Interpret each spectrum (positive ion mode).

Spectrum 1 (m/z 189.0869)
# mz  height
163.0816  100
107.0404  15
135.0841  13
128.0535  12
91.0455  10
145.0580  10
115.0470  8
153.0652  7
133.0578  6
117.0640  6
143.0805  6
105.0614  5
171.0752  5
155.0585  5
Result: Fragments with one fitting formula: 171.0752 C7H11N2O3+, 143.0805 C6H11N2O2+. Retention time: 4.9 min.

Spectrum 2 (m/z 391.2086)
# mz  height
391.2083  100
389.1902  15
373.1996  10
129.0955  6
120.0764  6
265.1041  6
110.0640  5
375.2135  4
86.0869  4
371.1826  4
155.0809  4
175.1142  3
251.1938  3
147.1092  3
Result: Tentative composition C20H32NaO6+. A better scan would help confirm this. Retention time: 4.9 min.

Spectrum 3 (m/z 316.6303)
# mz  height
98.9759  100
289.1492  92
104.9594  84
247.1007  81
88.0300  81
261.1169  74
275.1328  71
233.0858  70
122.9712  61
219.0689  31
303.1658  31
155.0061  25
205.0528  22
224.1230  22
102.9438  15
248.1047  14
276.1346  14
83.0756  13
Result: Not annotated. Retention time: 4.9 min.

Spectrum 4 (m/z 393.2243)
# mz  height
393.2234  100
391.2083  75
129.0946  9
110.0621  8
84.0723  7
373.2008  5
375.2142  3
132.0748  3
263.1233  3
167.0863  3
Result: Tentative composition C20H34NaO6+. A better scan would help confirm this. Retention time: 5.0 min.

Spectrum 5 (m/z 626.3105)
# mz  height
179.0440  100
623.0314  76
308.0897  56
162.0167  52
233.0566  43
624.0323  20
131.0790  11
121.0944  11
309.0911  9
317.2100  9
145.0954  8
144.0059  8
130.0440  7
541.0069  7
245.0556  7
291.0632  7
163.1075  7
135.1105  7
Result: Tentative composition C30H48N3O9S+. Confidence 0.55. Retention time: 5.0 min.
Annotated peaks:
- 145.0954 C6H13N2O2+
- 163.1075 C6H15N2O3+
- 179.0440 C8H7N2O3+
- 317.2100 C20H29O3+

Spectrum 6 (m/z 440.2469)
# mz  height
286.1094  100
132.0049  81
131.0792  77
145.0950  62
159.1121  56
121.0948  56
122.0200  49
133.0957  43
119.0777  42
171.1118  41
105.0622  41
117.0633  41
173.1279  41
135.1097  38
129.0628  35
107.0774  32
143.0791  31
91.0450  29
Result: The ion is C23H38NO5S+. A better scan would help confirm this. Retention time: 5.0 min.

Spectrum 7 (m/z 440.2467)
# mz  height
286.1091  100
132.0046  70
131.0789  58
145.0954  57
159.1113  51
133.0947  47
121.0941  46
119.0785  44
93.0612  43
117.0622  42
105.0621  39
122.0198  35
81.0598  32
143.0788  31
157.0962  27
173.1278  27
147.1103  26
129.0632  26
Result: The ion is C23H38NO5S+. A better scan would help confirm this. Retention time: 5.1 min.

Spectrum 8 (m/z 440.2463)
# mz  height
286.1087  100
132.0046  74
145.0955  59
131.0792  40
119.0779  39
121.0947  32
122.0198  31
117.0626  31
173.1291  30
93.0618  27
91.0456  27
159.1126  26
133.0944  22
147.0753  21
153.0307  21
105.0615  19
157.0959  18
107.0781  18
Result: The ion is C23H38NO5S+. A better scan would help confirm this. Retention time: 5.1 min.

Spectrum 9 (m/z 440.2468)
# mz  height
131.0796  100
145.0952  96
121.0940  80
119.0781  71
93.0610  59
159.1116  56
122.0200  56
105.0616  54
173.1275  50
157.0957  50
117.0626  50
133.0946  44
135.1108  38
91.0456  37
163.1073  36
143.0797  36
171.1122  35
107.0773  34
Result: The ion is C23H38NO5S+. A better scan would help confirm this. Retention time: 5.2 min.

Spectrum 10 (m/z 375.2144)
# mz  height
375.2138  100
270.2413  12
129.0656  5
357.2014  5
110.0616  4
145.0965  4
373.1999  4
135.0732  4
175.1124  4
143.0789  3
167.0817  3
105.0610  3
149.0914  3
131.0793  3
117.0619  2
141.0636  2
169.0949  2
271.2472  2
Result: The ion is C20H32NaO5+. A better scan would help confirm this. Retention time: 5.2 min.

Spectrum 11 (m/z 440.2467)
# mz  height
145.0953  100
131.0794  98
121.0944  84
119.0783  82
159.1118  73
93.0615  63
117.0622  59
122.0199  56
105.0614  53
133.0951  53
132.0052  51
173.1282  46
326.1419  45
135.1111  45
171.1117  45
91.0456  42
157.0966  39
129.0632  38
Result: The ion is C23H38NO5S+. A better scan would help confirm this. Retention time: 5.2 min.

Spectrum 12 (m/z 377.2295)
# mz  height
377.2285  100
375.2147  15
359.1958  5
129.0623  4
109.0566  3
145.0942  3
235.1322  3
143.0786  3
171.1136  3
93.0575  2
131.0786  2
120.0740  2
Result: The ion is C20H34NaO5+. A better scan would help confirm this. Retention time: 5.3 min.

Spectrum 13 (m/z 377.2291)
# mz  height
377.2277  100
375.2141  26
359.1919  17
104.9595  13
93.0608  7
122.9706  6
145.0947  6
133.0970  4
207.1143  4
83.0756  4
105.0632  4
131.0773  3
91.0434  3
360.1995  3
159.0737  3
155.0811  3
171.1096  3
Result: Tentative composition C20H34NaO5+. A better scan would help confirm this. Retention time: 5.3 min.

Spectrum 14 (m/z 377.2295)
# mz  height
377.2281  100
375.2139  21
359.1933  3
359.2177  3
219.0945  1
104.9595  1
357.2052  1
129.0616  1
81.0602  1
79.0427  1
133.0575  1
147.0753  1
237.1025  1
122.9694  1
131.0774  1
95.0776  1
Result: The ion is C20H34NaO5+. A better scan would help confirm this. Retention time: 5.4 min.

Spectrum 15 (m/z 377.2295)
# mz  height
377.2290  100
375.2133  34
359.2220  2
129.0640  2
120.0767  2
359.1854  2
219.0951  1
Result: The ion is C20H34NaO5+. A better scan would help confirm this. Retention time: 5.4 min.

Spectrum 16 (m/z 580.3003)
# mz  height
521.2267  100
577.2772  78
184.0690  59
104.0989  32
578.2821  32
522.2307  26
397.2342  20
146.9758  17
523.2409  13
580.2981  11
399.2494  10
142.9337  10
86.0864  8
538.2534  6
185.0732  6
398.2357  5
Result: The ion is C28H48NNaO8P+. A better scan would help confirm this. Retention time: 5.4 min.

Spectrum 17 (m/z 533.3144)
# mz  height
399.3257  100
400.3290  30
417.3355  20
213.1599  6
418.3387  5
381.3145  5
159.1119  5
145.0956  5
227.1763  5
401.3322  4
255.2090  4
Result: Tentatively CC(CCCC(CO)CO)C1CCC2C3C(O)CC4CC(OS(=O)(=O)O)CCC4(C)C3CC(O)C12C or a related isomer (C27H48O8S, [M+H]+). Confidence 0.52. Retention time: 5.5 min.
Structure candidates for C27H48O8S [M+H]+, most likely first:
- 5b-Cyprinol sulfate, CC(CCCC(CO)COS(=O)(=O)O)C1CCC2C3C(O)CC4CC(O)CCC4(C)C3CC(O)C12C (0.25)
- CC(CCCC(CO)CO)C1CCC2C3C(O)CC4CC(OS(=O)(=O)O)CCC4(C)C3CC(O)C12C (0.09)
- CC(CO)C(CCC(C)C1CCC2C3C(O)CC4CC(O)CCC4(C)C3CC(O)C12C)OS(=O)(=O)O (in silico) (0.03)
- something else (0.63)
Annotated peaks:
- 255.2090 C19H27+
- 399.3257 C24H47O2S+ loss of C3H2O6

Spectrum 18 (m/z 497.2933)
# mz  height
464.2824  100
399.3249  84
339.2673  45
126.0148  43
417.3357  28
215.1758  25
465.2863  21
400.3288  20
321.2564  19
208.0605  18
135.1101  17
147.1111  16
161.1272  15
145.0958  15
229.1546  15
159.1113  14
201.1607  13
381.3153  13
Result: The ion is C27H45O6S+. A better scan would help confirm this. Much of the strong signal is not assigned to this ion. Retention time: 5.5 min.

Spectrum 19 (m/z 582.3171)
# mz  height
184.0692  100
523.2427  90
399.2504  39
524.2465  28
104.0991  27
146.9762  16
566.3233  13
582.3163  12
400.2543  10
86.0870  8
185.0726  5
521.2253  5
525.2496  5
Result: The ion is C28H50NNaO8P+. Retention time: 5.6 min.

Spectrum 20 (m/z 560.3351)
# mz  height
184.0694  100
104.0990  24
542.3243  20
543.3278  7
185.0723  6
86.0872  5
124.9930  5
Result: The ion is C28H51NO8P+. A better scan would help confirm this. Retention time: 5.6 min.

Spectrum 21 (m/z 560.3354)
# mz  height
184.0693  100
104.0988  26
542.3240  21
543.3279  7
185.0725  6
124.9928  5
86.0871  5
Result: The ion is C28H51NO8P+. A better scan would help confirm this. Retention time: 5.6 min.

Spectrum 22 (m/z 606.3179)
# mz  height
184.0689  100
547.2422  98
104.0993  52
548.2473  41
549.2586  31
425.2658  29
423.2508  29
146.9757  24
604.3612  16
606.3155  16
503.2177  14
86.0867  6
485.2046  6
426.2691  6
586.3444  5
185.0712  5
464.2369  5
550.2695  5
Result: Tentative composition C30H50NNaO8P+. This ion alone may not settle the call. Retention time: 5.6 min.

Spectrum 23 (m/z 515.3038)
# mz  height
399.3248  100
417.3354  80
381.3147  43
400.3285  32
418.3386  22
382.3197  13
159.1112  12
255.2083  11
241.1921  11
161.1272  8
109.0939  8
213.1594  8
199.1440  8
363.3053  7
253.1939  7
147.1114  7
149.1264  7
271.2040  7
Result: The ion is C27H47O7S+. A better scan would help confirm this. Much of the strong signal is not assigned to this ion. Retention time: 5.7 min.

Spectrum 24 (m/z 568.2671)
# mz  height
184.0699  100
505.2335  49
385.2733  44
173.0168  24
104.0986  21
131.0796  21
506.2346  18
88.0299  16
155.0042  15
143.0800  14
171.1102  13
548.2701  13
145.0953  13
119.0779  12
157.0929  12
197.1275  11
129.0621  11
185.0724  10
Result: No annotation. Retention time: 5.7 min.

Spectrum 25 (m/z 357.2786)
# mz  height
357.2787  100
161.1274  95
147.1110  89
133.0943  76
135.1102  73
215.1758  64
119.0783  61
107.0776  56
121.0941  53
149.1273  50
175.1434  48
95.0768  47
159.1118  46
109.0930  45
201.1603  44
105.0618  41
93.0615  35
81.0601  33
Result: The ion is C24H37O2+. Much of the strong signal is not assigned to this ion. Retention time: 5.7 min.

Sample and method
Source: Kyphosus vaigiensis
Mass spectrometer: maXis
Preparation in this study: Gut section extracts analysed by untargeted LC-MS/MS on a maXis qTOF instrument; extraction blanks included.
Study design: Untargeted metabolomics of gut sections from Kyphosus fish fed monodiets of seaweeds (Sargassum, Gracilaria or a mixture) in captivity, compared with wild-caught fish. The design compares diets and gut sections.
This injection: setting: farmed; treatment: Gracilaria diet; material: stomach
Study: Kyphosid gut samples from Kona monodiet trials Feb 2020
Keywords: fish, seaweed, digestion, metabolomics
